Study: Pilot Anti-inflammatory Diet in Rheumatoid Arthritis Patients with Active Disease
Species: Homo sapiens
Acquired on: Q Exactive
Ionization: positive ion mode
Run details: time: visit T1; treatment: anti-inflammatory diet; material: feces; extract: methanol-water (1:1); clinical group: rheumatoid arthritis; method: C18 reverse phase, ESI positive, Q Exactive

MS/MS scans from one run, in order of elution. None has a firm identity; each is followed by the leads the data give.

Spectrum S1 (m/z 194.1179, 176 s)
69.071 6 C5H9+
81.034 12 C5H5O+
84.081 9 C5H10N+
86.097 27 C5H12N+
109.029 12 C6H5O2+
112.076 15 C6H10NO+
135.044 9 C8H7O2+
148.111 3 C10H14N+
166.123 4 C10H16NO+
194.118 100 C11H16NO2+ (precursor)
Assignment: Likely formula C11H15NO2 ([M+H]+, ion C11H16NO2+).
Structure candidates for C11H15NO2 [M+H]+, most likely first: 2-(furan-2-yl)-1-piperidin-1-ylethanone, O=C(Cc1ccco1)N1CCCCC1 (45%) | not listed (55%)

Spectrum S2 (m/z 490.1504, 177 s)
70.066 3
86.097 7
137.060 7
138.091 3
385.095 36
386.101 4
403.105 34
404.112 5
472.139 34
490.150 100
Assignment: By mass alone: 138.091 C8H12NO+, 86.097 C5H12N+. Possible markers: 86.097 (leucine or isoleucine immonium).

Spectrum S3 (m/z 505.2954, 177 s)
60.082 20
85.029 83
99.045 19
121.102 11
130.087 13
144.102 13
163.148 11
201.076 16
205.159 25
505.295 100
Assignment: By mass alone: 163.148 C12H19+, 144.102 C7H14NO2+, 130.087 C6H12NO2+, 121.102 C9H13+, 99.045 C5H7O2+, 85.029 C4H5O2+. Possible markers: 85.029 (the acylcarnitine marker).

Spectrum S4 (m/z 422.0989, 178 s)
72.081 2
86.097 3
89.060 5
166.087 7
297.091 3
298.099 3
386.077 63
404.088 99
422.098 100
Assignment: Tentative formulas, best first: C21H16N3O7+, score 0.29. Precursor loses H2O to 404.088. By mass alone: 166.087 C9H12NO2+.

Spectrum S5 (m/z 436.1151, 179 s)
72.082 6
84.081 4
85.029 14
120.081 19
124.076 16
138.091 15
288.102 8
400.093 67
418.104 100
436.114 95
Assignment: Tentative formulas, best first: C22H18N3O7+, score 0.12. By mass alone: 138.091 C8H12NO+, 124.076 C7H10NO+, 120.081 C8H10N+. Possible markers: 120.081 (phenylalanine immonium).

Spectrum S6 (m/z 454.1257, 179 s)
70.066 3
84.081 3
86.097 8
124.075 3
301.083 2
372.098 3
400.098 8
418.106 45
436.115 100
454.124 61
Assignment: Precursor loses 2 H2O to 418.106. By mass alone: 86.097 C5H12N+.

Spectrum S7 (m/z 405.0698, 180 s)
70.066 79 C4H8N+
95.061 50 C5H7N2+
108.045 27 C6H6NO+
156.012 100 C6H6NO2S+
182.071 33
279.134 31
280.115 44
329.026 38
387.098 47
405.068 75 C17H17N4O4S2+ (precursor)
Assignment: Likely Nc1ccc(S(=O)(=O)Nc2ccc(S(=O)(=O)Nc3ccccn3)cc2)cc1 (C17H16N4O4S2, [M+H]+).
Structure candidates for C17H16N4O4S2 [M+H]+, most likely first: Nc1ccc(S(=O)(=O)Nc2ccc(S(=O)(=O)Nc3ccccn3)cc2)cc1 (72%) | not listed (28%)

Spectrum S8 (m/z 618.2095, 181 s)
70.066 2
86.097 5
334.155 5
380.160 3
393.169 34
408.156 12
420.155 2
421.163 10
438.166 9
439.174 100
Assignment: Tentative formulas, best first: C35H33NNaO8+, score 0.26.

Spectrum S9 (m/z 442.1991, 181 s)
138.091 35 C8H12NO+
180.048 21
198.059 24
287.103 18 C15H15N2O4+
299.103 62 C16H15N2O4+
305.113 26 C15H17N2O5+
317.113 100 C16H17N2O5+
406.177 14 C23H24N3O4+
424.188 17 C23H26N3O5+
442.196 36 C23H28N3O6+ (precursor)
Assignment: Best ion formula, uncertain: C23H28N3O6+.

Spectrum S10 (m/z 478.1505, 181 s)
123.044 37 C7H7O2+
163.039 100 C9H7O3+
202.050 16 C11H8NO3+
298.107 15
307.129 11
324.087 17 C18H14NO5+
338.102 12 C19H16NO5+
460.139 35 C26H22NO7+
460.307 11
478.150 93 C26H24NO8+ (precursor)
Assignment: Best ion formula, uncertain: C26H24NO8+. Another ion of the same compound would help confirm this.

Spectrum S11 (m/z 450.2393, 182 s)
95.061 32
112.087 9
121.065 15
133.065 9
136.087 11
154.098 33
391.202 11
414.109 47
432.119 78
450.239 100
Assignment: By mass alone: 154.098 C7H12N3O+, 136.087 C7H10N3+, 121.065 C8H9O+, 112.087 C5H10N3+, 95.061 C5H7N2+.

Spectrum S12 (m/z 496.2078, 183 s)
86.097 17 C5H12N+
316.081 18
324.087 17 C18H14NO5+
360.107 15
393.167 15 C19H25N2O7+
439.178 17
460.136 20
460.187 64 C26H26N3O5+
478.200 100 C26H28N3O6+
496.206 28 C26H30N3O7+ (precursor)
Assignment: Likely formula C26H29N3O7 ([M+H]+, ion C26H30N3O7+).

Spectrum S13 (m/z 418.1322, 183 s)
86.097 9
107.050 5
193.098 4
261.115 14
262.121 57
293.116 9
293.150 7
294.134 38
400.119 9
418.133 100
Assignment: By mass alone: 107.050 C7H7O+, 86.097 C5H12N+. Possible markers: 86.097 (leucine or isoleucine immonium).

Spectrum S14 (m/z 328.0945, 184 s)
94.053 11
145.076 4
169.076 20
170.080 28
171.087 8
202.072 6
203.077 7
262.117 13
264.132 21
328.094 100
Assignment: By mass alone: 145.076 C9H9N2+.

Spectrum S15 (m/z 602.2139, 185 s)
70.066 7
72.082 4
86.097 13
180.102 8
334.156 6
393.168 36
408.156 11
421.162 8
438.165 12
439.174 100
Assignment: Tentative formulas, best first: C32H32N3O9+, score 0.09.

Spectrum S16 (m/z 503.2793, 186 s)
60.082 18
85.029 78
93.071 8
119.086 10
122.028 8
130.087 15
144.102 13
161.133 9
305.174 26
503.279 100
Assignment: By mass alone: 161.133 C12H17+, 144.102 C7H14NO2+, 130.087 C6H12NO2+, 119.086 C9H11+, 85.029 C4H5O2+. Possible markers: 85.029 (the acylcarnitine marker).

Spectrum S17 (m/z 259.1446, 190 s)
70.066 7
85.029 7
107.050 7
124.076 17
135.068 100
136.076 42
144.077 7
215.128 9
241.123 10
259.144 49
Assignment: Tentative formulas, best first: C15H19N2O2+, score 0.67. Assuming C15H19N2O2+: peaks explained: 136.076 C8H10NO+, 124.076 C7H10NO+, 107.050 C7H7O+, 85.029 C4H5O2+, 70.066 C4H8N+.

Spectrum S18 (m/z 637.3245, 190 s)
70.066 5 C4H8N+
86.097 5 C5H12N+
148.076 76 C9H10NO+
166.086 100 C9H12NO2+
180.102 5 C10H14NO2+
194.081 40 C10H12NO3+
273.160 49 C16H21N2O2+
291.170 14 C16H23N2O3+
301.155 67 C17H21N2O3+
319.165 87 C17H23N2O4+
Assignment: Best ion formula, uncertain: C34H45N4O8+.

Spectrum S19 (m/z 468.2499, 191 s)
156.077 2
271.144 4 C16H19N2O2+
285.160 16 C17H21N2O2+
343.165 18 C19H23N2O4+
344.173 100 C19H24N2O4+•
414.109 7
432.120 13
450.130 35
468.250 28 C26H34N3O5+ (precursor)
Assignment: Best ion formula, uncertain: C26H34N3O5+. May be an in-source fragment.

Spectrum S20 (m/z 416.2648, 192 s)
60.082 16 C3H10N+
81.071 7 C6H9+
85.029 51 C4H5O2+
149.133 12 C11H17+
159.117 11 C12H15+
177.128 11 C12H17O+
195.138 20 C12H19O2+
279.159 22
297.170 27 C16H25O5+
416.263 100 C21H38NO7+ (precursor)
Assignment: Likely formula C21H37NO7 ([M+H]+, ion C21H38NO7+). Class: Fatty Acyls.

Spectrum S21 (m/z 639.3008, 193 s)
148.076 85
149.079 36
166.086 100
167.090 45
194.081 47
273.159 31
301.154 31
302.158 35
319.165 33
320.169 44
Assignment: By mass alone: 148.076 C9H10NO+.

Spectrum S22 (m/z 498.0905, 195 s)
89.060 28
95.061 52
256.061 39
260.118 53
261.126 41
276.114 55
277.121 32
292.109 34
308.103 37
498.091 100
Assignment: By mass alone: 95.061 C5H7N2+, 89.060 C4H9O2+. Possible markers: 89.060 (polyethylene glycol unit).

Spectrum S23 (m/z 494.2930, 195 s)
84.082 13 C5H10N+
89.060 15
112.076 51 C6H10NO+
123.044 9 C7H7O2+
137.060 7 C8H9O2+
184.074 11 C9H12O4+•
255.212 6 C19H27+
396.326 73 C27H42NO+
414.337 42 C27H44NO2+
494.294 100 C27H44NO5S+ (precursor)
Assignment: Best ion formula, uncertain: C27H44NO5S+.

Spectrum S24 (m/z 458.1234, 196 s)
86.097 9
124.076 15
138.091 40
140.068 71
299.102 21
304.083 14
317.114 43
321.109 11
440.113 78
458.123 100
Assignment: Precursor loses H2O to 440.113. By mass alone: 138.091 C8H12NO+, 124.076 C7H10NO+.

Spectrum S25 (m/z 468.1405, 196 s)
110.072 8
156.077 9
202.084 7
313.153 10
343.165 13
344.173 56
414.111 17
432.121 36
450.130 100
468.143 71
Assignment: Tentative formulas, best first: C21H24ClN5NaO4+, score 0.12. Precursor loses H2O to 450.130, 2 H2O to 432.121. By mass alone: 156.077 C6H10N3O2+, 110.072 C5H8N3+.

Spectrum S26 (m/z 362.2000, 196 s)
71.050 32 C4H7O+
95.086 14 C7H11+
99.045 100 C5H7O2+
109.102 11 C8H13+
117.055 36 C5H9O3+
122.027 38 C3H8NO2S+
163.148 18 C12H19+
187.148 11 C14H19+
205.159 19 C14H21O+
223.169 34 C14H23O2+
Assignment: Likely formula C17H31NO5S ([M+H]+, ion C17H32NO5S+).

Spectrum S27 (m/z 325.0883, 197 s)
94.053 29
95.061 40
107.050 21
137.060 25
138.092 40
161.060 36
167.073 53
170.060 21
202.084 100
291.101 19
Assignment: Precursor loses H2S to 291.101. By mass alone: 107.050 C7H7O+, 95.061 C5H7N2+.

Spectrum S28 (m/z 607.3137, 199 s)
124.076 8 C7H10NO+
180.102 100 C10H14NO2+
299.103 6 C16H15N2O4+
303.170 36 C17H23N2O3+
317.113 14 C16H17N2O5+
331.165 5 C18H23N2O4+
358.152 6
359.160 52 C19H23N2O5+
464.219 7 C26H30N3O5+
482.236 6
Assignment: Likely formula C33H42N4O7 ([M+H]+, ion C33H43N4O7+). This scan alone may not settle the call.

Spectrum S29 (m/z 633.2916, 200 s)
86.097 11 C5H12N+
120.081 8 C8H10N+
343.129 9 C18H19N2O5+
376.166 17 C22H22N3O3+
436.186 14 C21H28N2O8+•
450.202 37 C25H28N3O5+
465.225 17 C23H33N2O8+
508.208 100 C27H30N3O7+
509.217 39
633.293 18 C34H41N4O8+ (precursor)
Assignment: Best ion formula, uncertain: C34H41N4O8+.

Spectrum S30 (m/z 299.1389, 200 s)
211.123 4 C14H15N2+
212.131 5 C14H16N2+•
225.102 8 C14H13N2O+
237.101 4
253.097 4 C15H13N2O2+
257.128 4
271.144 21 C16H19N2O2+
281.092 12
284.116 8 C16H16N2O3+•
299.139 100 C17H19N2O3+ (precursor)
Assignment: Best ion formula, uncertain: C17H19N2O3+.

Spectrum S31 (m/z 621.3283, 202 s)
299.139 8 C17H19N2O3+
346.191 11 C22H24N3O+
348.207 10 C22H26N3O+
373.176 100 C20H25N2O5+
406.212 8
464.218 34 C26H30N3O5+
465.226 17 C26H31N3O5+•
496.244 10 C27H34N3O6+
497.252 6
589.303 10 C33H41N4O6+
Assignment: Best ion formula, uncertain: C34H45N4O7+.

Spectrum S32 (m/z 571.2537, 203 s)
130.065 31 C9H8N+
138.091 3
299.103 24 C16H15N2O4+
305.113 3
317.113 100 C16H17N2O5+
442.197 2
Assignment: Likely formula C32H34N4O6 ([M+H]+, ion C32H35N4O6+).

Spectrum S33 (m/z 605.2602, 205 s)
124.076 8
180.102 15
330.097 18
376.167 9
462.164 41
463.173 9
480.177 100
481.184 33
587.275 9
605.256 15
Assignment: By mass alone: 124.076 C7H10NO+.

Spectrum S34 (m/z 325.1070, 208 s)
107.050 26 C7H7O+
123.044 17 C7H7O2+
131.049 19 C9H7O+
137.060 20 C8H9O2+
147.044 100 C9H7O2+
147.080 9 C10H11O+
163.039 94 C9H7O3+
223.075 9 C15H11O2+
241.086 69 C15H13O3+
325.108 26 C19H17O5+ (precursor)
Assignment: [M+H]+ of C19H16O5; a weak lead is O=C(C=Cc1ccc(O)cc1)CC(=O)C=Cc1ccc(O)c(O)c1 or something close to it.
Structure candidates for C19H16O5 [M+H]+, most likely first: O=C(C=Cc1ccc(O)cc1)CC(=O)C=Cc1ccc(O)c(O)c1 (31%) | O=C(C=Cc1ccccc1O)C=C(O)C=Cc1ccc(O)c(O)c1 (6%) | O=C(C=Cc1ccc(O)cc1)CC(=O)C=Cc1c(O)cccc1O (4%) | not listed (59%)
